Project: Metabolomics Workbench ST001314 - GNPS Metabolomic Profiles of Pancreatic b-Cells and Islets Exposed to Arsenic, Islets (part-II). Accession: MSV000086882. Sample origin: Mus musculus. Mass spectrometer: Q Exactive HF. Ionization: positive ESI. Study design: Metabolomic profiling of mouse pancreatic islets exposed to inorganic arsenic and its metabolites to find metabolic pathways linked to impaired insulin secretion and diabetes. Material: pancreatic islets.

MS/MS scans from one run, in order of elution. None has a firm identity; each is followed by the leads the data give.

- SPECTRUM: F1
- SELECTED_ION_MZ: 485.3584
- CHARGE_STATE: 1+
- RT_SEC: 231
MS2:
84.0807(82) [C5H10N+]
184.1693(1000) [C11H22NO+]
185.1726(61)
385.2690(58) [C20H37N2O5+]
485.3580(645) [precursor]
$$$$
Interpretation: Tentative composition C26H49N2O6+. Confidence 0.50.
Chance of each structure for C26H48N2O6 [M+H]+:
CC1(C)CC(O)CC(C)(C)N1CCOC(=O)CCC(=O)OCCN1C(C)(C)CC(O)CC1(C)C (in silico) (16%)
not listed (84%)

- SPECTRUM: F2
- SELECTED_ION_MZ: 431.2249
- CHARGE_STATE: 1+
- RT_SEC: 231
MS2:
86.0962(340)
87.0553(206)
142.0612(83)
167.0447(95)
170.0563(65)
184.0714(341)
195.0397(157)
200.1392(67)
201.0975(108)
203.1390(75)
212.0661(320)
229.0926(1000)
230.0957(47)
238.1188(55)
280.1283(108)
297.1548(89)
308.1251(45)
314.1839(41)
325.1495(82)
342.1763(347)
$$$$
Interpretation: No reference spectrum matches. Formula: undetermined.

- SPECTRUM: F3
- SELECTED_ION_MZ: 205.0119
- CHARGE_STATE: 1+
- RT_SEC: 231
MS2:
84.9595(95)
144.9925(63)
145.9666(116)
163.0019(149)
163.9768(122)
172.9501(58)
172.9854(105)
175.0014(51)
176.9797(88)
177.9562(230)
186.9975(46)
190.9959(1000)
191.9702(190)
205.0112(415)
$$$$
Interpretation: Likely inorganic or metal-containing ion. Confidence 0.80.

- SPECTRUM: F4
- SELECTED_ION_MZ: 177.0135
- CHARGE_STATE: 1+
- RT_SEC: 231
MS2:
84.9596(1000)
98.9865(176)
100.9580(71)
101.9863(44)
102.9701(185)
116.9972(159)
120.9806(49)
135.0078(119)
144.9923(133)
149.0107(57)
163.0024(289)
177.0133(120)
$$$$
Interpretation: Likely inorganic or metal-containing ion. Confidence 0.80.

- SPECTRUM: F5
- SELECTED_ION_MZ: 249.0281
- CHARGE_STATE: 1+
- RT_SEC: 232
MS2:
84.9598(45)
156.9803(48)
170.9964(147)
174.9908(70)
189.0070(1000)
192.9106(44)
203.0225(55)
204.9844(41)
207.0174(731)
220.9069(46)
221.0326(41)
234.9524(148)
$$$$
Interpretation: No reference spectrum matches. Formula candidates: C5H15O7P2+ 0.11. Losses from the precursor: C2H2O to 207.0174, C2H4O2 to 189.0070.

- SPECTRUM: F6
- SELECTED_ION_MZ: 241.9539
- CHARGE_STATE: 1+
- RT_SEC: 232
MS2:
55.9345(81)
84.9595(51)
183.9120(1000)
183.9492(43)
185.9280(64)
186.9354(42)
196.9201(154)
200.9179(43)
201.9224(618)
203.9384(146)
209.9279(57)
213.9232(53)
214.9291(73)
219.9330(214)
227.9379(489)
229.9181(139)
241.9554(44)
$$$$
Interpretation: Likely inorganic or metal-containing ion. Confidence 0.80.

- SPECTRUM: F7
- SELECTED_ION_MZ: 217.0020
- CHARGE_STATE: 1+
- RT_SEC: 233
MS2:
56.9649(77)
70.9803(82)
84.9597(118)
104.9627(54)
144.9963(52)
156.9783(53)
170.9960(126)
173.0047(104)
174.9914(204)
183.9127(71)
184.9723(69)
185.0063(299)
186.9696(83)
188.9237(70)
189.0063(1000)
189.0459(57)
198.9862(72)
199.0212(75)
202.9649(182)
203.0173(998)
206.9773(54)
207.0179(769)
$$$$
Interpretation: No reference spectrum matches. Formula: undetermined. Losses from the precursor: CO to 189.0063, C2H2O to 174.9914, CH2O2 to 170.9960, C5H8O4 to 84.9597.

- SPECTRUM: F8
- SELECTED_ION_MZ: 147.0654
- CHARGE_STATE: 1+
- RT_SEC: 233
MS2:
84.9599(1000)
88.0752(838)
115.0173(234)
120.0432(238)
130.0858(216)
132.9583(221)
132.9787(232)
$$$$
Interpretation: Composition C6H11O4+; not identified further. A better scan would help confirm this. Some main peaks are unassigned, so the spectrum may be mixed.

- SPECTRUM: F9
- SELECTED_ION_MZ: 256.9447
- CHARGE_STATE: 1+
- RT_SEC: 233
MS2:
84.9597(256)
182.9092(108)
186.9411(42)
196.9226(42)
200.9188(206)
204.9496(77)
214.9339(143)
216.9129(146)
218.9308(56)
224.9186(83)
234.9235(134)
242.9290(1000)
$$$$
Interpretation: Likely inorganic or metal-containing ion. Confidence 0.80.

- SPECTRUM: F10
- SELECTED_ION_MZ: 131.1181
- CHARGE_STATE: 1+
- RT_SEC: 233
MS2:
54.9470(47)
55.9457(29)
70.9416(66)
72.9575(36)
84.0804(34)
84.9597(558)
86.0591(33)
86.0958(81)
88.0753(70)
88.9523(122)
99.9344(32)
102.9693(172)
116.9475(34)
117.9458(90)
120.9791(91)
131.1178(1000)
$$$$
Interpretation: Likely inorganic or metal-containing ion. Confidence 0.80.

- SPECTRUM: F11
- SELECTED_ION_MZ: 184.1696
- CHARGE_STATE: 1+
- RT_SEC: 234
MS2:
84.9596(104)
88.9524(172)
102.0912(1000) [C5H12NO+ (C6H10 lost)]
104.9482(120)
106.9636(196)
143.0026(42)
152.9676(146)
171.0005(91)
184.1694(266) [precursor]
$$$$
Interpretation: Tentative composition C11H22NO+. Confidence 0.59.

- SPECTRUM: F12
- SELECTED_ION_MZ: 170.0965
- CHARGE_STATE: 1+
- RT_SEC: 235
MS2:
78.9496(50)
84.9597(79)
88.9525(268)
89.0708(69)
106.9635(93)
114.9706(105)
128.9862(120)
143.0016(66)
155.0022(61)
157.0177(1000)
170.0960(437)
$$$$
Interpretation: Tentative composition C12H12N+. Some main peaks are unassigned, so the spectrum may be mixed.

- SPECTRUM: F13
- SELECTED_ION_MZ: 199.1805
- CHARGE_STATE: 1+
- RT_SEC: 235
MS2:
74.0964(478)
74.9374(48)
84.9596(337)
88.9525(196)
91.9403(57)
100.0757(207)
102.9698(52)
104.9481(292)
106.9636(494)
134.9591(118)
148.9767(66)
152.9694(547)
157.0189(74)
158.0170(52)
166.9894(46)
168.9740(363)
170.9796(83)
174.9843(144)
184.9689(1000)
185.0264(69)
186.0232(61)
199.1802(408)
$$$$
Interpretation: Ion C11H23N2O+, likely [M+H]+ of C11H22N2O; structure open. Some main peaks are unassigned, so the spectrum may be mixed.

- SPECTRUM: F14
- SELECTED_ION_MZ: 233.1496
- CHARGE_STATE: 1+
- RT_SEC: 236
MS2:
56.0497(65) [C3H6N+]
74.0600(1000) [C3H8NO+]
86.0963(151) [C5H12N+]
132.1018(356) [C6H14NO2+]
187.1440(210) [C9H19N2O2+ (CH2O2 lost)]
215.1380(115) [C10H19N2O3+ (H2O lost)]
218.9467(46)
233.1483(303) [precursor]
$$$$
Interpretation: Ion C10H21N2O4+, likely [M+H]+ of C10H20N2O4; structure open. Class: Carboxylic acids and derivatives. Confidence 0.98.
Chance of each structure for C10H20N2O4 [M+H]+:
Threonylleucine, CC(C)CC(NC(=O)C(N)C(C)O)C(=O)O (30%)
Thr-Ile, CCC(C)C(NC(=O)C(N)C(C)O)C(=O)O (10%)
not listed (60%)

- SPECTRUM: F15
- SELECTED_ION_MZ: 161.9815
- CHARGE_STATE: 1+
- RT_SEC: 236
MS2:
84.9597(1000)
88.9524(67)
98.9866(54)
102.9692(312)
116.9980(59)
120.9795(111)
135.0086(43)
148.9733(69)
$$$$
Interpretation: Likely inorganic or metal-containing ion. Confidence 0.80.
